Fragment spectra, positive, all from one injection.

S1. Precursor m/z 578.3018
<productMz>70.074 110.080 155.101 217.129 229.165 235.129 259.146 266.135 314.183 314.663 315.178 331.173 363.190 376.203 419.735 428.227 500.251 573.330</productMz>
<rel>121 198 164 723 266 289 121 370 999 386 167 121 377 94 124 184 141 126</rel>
<ann>"" "" "" "C8H17N4O3+" "C10H21N4O2+" "C9H19N2O5+" "" "C9H20N3O6+" "" "" "" "" "C14H27N4O7+" "C11H30N5O9+" "" "" "" ""</ann>
What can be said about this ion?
Best ion formula, uncertain: C24H44N5O11+. This ion alone may not settle the call. (p = 0.65). Elutes at 170 s.

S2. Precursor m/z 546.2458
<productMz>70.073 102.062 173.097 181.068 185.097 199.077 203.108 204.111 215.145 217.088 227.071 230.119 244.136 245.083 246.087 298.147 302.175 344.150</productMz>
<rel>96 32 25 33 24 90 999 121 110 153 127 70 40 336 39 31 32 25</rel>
<ann>"" "" "" "" "" "C13H11O2+" "C13H15O2+" "" "C15H19O+" "C13H13O3+" "C14H11O3+" "C14H16NO2+" "C15H18NO2+" "" "" "" "" ""</ann>
Identity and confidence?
C22H36N5O11+; most likely C22H35N5O11 as [M+H]+. No structure assigned. (p = 0.90). Elutes at 138 s.
Structure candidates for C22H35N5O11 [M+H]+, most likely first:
0.13 CC(C)C(NC(=O)C(CCC(=O)O)NC(=O)C(N)CC(=O)O)C(=O)N1CCCC1C(=O)NC(CO)C(=O)O (in silico)
0.04 CC(C)C(NC(=O)C(CC(=O)O)NC(=O)C(N)CCC(=O)O)C(=O)N1CCCC1C(=O)NC(CO)C(=O)O (in silico)
0.83 other

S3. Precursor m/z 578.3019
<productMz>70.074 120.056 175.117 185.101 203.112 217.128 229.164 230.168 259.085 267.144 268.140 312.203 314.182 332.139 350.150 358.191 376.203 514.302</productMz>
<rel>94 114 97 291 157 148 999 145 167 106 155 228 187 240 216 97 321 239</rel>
<ann>"" "C6H6N3+" "" "" "C7H15N4O3+" "C8H17N4O3+" "C10H21N4O2+" "" "" "" "" "" "" "C8H22N5O9+" "C8H24N5O10+" "C11H28N5O8+" "C11H30N5O9+" ""</ann>
What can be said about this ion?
Best ion formula, uncertain: C24H44N5O11+. This ion alone may not settle the call. (p = 0.61). Elutes at 168 s.

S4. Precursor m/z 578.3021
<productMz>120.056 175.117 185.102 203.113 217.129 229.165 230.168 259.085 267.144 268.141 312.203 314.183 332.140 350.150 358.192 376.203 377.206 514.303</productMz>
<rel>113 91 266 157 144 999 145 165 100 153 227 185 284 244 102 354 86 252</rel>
<ann>"C6H6N3+" "" "C7H13N4O2+" "C7H15N4O3+" "C8H17N4O3+" "C10H21N4O2+" "" "" "" "" "" "" "C8H22N5O9+" "C8H24N5O10+" "C11H28N5O8+" "C11H30N5O9+" "" ""</ann>
Best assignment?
Best ion formula, uncertain: C24H44N5O11+. This ion alone may not settle the call. (p = 0.63). Elutes at 167 s.

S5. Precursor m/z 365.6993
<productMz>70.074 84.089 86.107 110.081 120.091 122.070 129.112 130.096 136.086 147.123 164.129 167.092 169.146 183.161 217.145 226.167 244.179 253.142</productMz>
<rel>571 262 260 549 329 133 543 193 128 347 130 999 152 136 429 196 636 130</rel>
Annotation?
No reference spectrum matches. No formula scored well. By mass alone: 129.112 C5H13N4+. Elutes at 182 s.

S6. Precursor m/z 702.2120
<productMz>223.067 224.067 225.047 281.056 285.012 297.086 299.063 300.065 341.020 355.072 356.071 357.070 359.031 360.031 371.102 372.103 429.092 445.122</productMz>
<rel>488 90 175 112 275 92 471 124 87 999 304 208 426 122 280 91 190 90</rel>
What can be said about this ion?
Likely siloxane background ion. (p = 0.95). Elutes at 483 s.

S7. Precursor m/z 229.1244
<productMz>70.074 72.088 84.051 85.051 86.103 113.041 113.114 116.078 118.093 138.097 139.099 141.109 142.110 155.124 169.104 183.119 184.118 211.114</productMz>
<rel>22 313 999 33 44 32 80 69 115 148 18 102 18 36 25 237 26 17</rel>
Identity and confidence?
Best ion formula, uncertain: C12H21O2S+. This spectrum alone may not be enough to confirm it. Much of the strong signal is not assigned to this ion. Elutes at 143 s.

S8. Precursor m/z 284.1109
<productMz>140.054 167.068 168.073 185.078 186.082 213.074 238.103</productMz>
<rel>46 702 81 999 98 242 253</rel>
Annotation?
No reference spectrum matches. Ranked ion formulas (unconfirmed): C11H19NNaO6+ (score 0.17, explains 78%). Losses from the precursor: CH2O2 to 238.103. Elutes at 273 s.

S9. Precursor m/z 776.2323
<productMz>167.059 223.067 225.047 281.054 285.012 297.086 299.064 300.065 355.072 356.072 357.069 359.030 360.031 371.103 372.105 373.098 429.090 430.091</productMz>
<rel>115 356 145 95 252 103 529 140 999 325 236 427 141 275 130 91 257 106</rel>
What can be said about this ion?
Likely siloxane background ion. (p = 0.95). Elutes at 511 s.

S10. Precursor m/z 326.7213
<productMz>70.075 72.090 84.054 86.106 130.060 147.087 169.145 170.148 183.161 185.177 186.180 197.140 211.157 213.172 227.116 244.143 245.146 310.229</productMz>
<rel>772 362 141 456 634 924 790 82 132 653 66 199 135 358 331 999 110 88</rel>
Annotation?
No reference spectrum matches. No formula scored well. By mass alone: 84.054 C3H6N3+. Elutes at 186 s.

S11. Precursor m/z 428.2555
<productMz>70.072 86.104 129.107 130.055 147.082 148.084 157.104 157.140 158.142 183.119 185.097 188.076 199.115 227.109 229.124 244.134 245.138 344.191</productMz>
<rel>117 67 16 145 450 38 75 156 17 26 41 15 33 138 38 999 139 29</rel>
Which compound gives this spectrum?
Best ion formula, uncertain: C19H34N5O6+. Much of the strong signal is not assigned to this ion. Elutes at 138 s.

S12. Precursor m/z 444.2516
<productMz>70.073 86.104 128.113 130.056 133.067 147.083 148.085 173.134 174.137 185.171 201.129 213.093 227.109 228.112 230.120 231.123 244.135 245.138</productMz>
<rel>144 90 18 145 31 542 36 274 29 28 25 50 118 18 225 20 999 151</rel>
<ann>"" "" "" "" "" "" "" "C13H17+" "" "" "" "C14H13O2+" "C15H15O2+" "" "C14H16NO2+" "" "C15H18NO2+" ""</ann>
Best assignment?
C19H34N5O7+; most likely C19H33N5O7 as [M+H]+. No structure assigned. A better scan would help confirm this. (p = 0.84). Elutes at 141 s.
Structure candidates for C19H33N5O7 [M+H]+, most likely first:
0.10 CCC(C)C(NC(=O)C(N)CO)C(=O)N1CCCC1C(=O)NC(CCC(N)=O)C(=O)O (in silico)
0.05 CC(C)CC(NC(=O)C(N)CO)C(=O)N1CCCC1C(=O)NC(CCC(N)=O)C(=O)O (in silico)
0.85 other

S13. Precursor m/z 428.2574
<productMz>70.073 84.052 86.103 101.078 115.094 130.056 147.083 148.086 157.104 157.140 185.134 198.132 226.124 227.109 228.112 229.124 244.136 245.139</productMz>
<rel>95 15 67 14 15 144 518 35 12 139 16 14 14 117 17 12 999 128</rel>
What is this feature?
Best ion formula, uncertain: C19H34N5O6+. Elutes at 144 s.

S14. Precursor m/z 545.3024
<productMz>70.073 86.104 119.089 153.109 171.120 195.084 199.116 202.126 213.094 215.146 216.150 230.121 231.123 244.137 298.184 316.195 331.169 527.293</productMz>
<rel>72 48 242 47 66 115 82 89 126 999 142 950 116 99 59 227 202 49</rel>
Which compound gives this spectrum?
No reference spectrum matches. Ranked ion formulas (unconfirmed): C25H45N4O7S+ (score 0.11, explains 91%). Elutes at 153 s.

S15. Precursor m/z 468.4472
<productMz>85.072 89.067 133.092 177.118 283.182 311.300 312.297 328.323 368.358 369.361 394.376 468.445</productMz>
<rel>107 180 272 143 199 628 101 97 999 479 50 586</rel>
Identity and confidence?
Best ion formula, uncertain: C29H58NO3+. This spectrum alone may not be enough to confirm it. Much of the strong signal is not assigned to this ion. Elutes at 378 s.

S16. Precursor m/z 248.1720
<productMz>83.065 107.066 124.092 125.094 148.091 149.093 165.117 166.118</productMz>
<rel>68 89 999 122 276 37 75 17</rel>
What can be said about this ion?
Best ion formula, uncertain: C12H19N6+. What was isolated is the M+1 isotope of that ion. Elutes at 582 s.

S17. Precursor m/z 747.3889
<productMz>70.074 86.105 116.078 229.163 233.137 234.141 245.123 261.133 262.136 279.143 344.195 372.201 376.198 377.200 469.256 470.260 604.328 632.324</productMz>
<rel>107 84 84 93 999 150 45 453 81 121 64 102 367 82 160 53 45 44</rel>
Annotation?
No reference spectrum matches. No formula scored well. Elutes at 242 s.

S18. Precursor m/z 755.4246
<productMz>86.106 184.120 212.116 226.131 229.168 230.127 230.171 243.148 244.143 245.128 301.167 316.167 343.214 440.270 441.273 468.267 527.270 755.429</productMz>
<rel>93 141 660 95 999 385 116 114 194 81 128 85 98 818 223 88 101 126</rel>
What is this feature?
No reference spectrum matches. Ranked ion formulas (unconfirmed): C40H59N4O10+ (score 0.08, explains 89%). Elutes at 197 s.

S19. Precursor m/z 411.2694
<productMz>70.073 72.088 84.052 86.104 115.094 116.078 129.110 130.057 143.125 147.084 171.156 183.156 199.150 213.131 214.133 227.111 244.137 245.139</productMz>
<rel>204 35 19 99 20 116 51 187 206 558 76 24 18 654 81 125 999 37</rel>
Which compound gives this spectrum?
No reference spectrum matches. Ranked ion formulas (unconfirmed): C22H39N2O3S+ (score 0.12, explains 56%). Elutes at 155 s.

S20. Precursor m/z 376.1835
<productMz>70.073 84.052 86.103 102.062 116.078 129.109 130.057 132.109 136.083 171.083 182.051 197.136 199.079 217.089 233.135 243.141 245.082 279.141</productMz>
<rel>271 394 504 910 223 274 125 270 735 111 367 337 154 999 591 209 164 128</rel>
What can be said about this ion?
Best ion formula, uncertain: C19H26N3O5+. A better scan would help confirm this. Much of the strong signal is not assigned to this ion. Elutes at 150 s.

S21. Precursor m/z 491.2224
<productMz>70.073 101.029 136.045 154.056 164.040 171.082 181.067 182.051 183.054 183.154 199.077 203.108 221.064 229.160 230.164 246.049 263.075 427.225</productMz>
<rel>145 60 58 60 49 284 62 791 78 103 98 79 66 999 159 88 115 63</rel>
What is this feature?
Best ion formula, uncertain: C20H35N4O8S+. A better scan would help confirm this. (p = 0.63). Elutes at 138 s.

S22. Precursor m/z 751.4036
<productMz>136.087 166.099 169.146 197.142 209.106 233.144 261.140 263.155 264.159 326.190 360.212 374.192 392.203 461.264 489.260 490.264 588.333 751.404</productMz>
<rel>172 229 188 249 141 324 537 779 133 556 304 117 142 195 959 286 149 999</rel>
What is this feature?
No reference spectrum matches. Ranked ion formulas (unconfirmed): C38H59N2O13+ (score 0.15, explains 97%). Elutes at 208 s.

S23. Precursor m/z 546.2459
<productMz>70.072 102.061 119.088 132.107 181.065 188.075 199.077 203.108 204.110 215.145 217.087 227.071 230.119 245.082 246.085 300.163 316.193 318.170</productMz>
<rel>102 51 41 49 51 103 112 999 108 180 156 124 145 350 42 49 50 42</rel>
<ann>"" "" "" "" "C13H9O+" "" "C13H11O2+" "C13H15O2+" "" "C15H19O+" "C13H13O3+" "C14H11O3+" "C14H16NO2+" "" "" "C11H26NO8+" "C19H26NO3+" ""</ann>
Which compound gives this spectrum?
C22H36N5O11+; most likely C22H35N5O11 as [M+H]+. No structure assigned. (p = 0.87). Elutes at 128 s.
Structure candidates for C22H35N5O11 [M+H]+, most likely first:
0.13 CC(C)C(NC(=O)C(CCC(=O)O)NC(=O)C(N)CC(=O)O)C(=O)N1CCCC1C(=O)NC(CO)C(=O)O (in silico)
0.04 CC(C)C(NC(=O)C(CC(=O)O)NC(=O)C(N)CCC(=O)O)C(=O)N1CCCC1C(=O)NC(CO)C(=O)O (in silico)
0.83 other

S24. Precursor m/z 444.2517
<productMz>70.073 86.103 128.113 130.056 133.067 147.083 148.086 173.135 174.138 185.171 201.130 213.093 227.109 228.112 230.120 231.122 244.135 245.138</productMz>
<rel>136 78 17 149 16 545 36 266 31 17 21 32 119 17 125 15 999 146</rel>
<ann>"" "" "" "" "" "" "" "" "" "" "" "" "C15H15O2+" "" "C14H16NO2+" "" "C15H18NO2+" ""</ann>
Identity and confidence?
C19H34N5O7+; most likely C19H33N5O7 as [M+H]+. No structure assigned. A better scan would help confirm this. (p = 0.85). Elutes at 143 s.
Structure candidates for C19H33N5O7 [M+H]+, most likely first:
0.10 CCC(C)C(NC(=O)C(N)CO)C(=O)N1CCCC1C(=O)NC(CCC(N)=O)C(=O)O (in silico)
0.05 CC(C)CC(NC(=O)C(N)CO)C(=O)N1CCCC1C(=O)NC(CCC(N)=O)C(=O)O (in silico)
0.85 other

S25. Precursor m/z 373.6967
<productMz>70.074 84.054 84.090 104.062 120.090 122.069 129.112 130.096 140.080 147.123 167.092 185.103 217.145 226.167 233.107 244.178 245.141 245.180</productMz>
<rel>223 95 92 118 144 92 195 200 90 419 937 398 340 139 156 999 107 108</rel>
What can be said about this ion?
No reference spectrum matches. No formula scored well. By mass alone: 130.096 C5H12N3O+, 129.112 C5H13N4+. Elutes at 180 s.

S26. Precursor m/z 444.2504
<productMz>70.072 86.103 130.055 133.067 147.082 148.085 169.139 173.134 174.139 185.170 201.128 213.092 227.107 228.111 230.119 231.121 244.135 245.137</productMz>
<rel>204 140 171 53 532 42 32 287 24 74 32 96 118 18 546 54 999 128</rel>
<ann>"" "" "" "" "C10H11O+" "" "" "C13H17+" "" "" "" "C14H13O2+" "C15H15O2+" "" "C14H16NO2+" "" "C15H18NO2+" ""</ann>
Which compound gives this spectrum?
C19H34N5O7+; most likely C19H33N5O7 as [M+H]+. No structure assigned. A better scan would help confirm this. (p = 0.73). Elutes at 136 s.
Structure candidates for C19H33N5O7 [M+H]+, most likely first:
0.09 CCC(C)C(NC(=O)C(N)CO)C(=O)N1CCCC1C(=O)NC(CCC(N)=O)C(=O)O (in silico)
0.05 CC(C)CC(NC(=O)C(N)CO)C(=O)N1CCCC1C(=O)NC(CCC(N)=O)C(=O)O (in silico)
0.86 other

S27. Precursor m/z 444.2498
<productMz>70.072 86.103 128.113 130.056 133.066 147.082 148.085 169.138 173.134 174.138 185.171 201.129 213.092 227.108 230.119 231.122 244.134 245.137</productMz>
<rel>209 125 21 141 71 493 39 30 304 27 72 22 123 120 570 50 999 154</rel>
<ann>"" "" "" "" "C9H9O+" "C10H11O+" "" "" "C13H17+" "" "" "" "C14H13O2+" "C15H15O2+" "C14H16NO2+" "" "C15H18NO2+" ""</ann>
Best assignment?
C19H34N5O7+; most likely C19H33N5O7 as [M+H]+. No structure assigned. A better scan would help confirm this. (p = 0.85). Elutes at 134 s.
Structure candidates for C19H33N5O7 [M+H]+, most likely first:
0.10 CCC(C)C(NC(=O)C(N)CO)C(=O)N1CCCC1C(=O)NC(CCC(N)=O)C(=O)O (in silico)
0.05 CC(C)CC(NC(=O)C(N)CO)C(=O)N1CCCC1C(=O)NC(CCC(N)=O)C(=O)O (in silico)
0.85 other

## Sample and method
Sample origin: Staphylococcus aureus
Mass spectrometer: maXis
Preparation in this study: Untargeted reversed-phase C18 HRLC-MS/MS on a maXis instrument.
Medium: RPMI
Method: RP-C18 untargeted LC-MS/MS, maXis
Title: UCSD U01 iARM Set01 COM01 RPMI Metabolomics Untargeted RP-C18
Tags: UCSD U01
